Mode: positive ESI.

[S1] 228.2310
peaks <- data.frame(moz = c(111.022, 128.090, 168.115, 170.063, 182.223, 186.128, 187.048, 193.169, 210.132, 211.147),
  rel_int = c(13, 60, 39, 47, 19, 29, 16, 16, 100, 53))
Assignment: Tentative composition C14H30NO+. This scan alone may not settle the call. Some main peaks are unassigned, so the spectrum may be mixed. Observed at 4631 s.

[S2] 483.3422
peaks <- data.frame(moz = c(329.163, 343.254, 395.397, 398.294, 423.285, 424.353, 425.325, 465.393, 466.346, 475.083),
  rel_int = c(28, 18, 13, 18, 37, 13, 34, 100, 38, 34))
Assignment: Tentative composition C29H48NaO4+. This ion alone may not settle the call. Observed at 4639 s.

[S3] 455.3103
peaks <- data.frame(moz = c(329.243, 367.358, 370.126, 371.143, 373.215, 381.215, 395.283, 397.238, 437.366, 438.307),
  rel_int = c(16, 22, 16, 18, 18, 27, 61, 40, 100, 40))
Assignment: Tentative composition C27H44NaO4+. This ion alone may not settle the call. Observed at 4640 s.

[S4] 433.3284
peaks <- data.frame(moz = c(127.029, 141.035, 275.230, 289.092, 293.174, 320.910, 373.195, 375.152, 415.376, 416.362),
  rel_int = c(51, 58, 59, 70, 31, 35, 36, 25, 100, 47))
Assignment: Tentative composition C27H45O4+. Some main peaks are unassigned, so the spectrum may be mixed. Observed at 4645 s.

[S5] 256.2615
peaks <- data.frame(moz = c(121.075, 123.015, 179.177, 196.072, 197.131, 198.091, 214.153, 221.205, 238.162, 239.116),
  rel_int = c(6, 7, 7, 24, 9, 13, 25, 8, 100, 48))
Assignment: The ion is C16H34NO+. This scan alone may not settle the call. Some main peaks are unassigned, so the spectrum may be mixed. Observed at 4647 s.

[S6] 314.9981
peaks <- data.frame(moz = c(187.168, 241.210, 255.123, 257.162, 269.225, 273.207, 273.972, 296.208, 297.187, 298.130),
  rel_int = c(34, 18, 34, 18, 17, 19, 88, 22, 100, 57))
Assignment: Reads as inorganic or metal-containing ion. This scan alone may not settle the call. Confidence 0.78. Observed at 4650 s.

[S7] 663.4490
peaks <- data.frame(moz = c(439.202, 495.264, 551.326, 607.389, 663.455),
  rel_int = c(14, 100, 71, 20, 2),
  ion = c("C26H32O4P+", "C30H40O4P+", "C34H48O4P+", "C38H56O4P+ loss of C4H8", "precursor"))
Assignment: [M+H]+ of C42H63O4P; best candidate, uncertain: Tris(2,4-di-tert-butylphenyl)phosphate, CC(C)(C)c1ccc(OP(=O)(Oc2ccc(C(C)(C)C)cc2C(C)(C)C)Oc2ccc(C(C)(C)C)cc2C(C)(C)C)c(C(C)(C)C)c1. Confidence 0.54. Observed at 4651 s.
Ranked candidates for C42H63O4P [M+H]+: Tris(2,4-di-tert-butylphenyl)phosphate, CC(C)(C)c1ccc(OP(=O)(Oc2ccc(C(C)(C)C)cc2C(C)(C)C)Oc2ccc(C(C)(C)C)cc2C(C)(C)C)c(C(C)(C)C)c1 0.54 | tris(3,5-ditert-butylphenyl) phosphate, CC(C)(C)c1cc(OP(=O)(Oc2cc(C(C)(C)C)cc(C(C)(C)C)c2)Oc2cc(C(C)(C)C)cc(C(C)(C)C)c2)cc(C(C)(C)C)c1 0.04 | other 0.42

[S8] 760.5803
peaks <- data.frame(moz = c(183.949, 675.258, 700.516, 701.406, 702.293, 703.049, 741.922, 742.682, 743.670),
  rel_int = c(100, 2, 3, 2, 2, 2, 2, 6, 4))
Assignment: The ion is C42H83NO8P+. This scan alone may not settle the call. Some main peaks are unassigned, so the spectrum may be mixed. Observed at 4654 s.

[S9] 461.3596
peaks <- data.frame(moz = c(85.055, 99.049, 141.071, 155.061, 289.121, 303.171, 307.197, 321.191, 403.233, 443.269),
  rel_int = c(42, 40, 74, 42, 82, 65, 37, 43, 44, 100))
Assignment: Tentative composition C29H49O4+. This scan alone may not settle the call. Some main peaks are unassigned, so the spectrum may be mixed. Observed at 4655 s.

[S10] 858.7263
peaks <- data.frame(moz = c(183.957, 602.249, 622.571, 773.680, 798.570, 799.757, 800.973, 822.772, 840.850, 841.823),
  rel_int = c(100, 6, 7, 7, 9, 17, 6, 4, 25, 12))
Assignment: Tentative composition C50H101NO7P+. This ion alone may not settle the call. Observed at 4657 s.

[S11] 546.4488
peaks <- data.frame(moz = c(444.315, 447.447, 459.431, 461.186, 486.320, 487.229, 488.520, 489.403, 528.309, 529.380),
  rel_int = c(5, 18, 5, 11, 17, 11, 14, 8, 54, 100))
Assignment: Tentative composition C34H60NO4+. This scan alone may not settle the call. Some main peaks are unassigned, so the spectrum may be mixed. Observed at 4659 s.

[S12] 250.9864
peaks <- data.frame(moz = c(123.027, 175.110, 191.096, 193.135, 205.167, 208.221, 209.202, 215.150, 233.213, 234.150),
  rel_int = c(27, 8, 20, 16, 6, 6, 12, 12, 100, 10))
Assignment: Reads as inorganic or metal-containing ion. This scan alone may not settle the call. Confidence 0.78. Observed at 4667 s.

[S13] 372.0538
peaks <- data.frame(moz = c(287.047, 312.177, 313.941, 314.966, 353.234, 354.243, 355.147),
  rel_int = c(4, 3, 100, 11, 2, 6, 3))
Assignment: Reads as inorganic or metal-containing ion. Confidence 0.80. Observed at 4682 s.

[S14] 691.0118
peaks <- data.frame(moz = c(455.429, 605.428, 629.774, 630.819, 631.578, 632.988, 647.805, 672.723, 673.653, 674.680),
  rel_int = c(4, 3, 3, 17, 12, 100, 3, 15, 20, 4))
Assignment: Reads as inorganic or metal-containing ion. This scan alone may not settle the call. Confidence 0.78. Observed at 4696 s.

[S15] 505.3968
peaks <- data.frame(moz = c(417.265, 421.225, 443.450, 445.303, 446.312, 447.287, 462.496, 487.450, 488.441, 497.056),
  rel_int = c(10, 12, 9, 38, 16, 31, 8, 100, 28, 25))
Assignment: Tentative composition C30H53N2O4+. This scan alone may not settle the call. Observed at 4704 s.

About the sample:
Organism: Homo sapiens
MS platform: LTQ Orbitrap Velos
Method: lipidomics, positive mode
Treatment: MERS-CoV delta35 mutant infection
Time: 0 hours
Material: Calu-3 2B4 cells
Title: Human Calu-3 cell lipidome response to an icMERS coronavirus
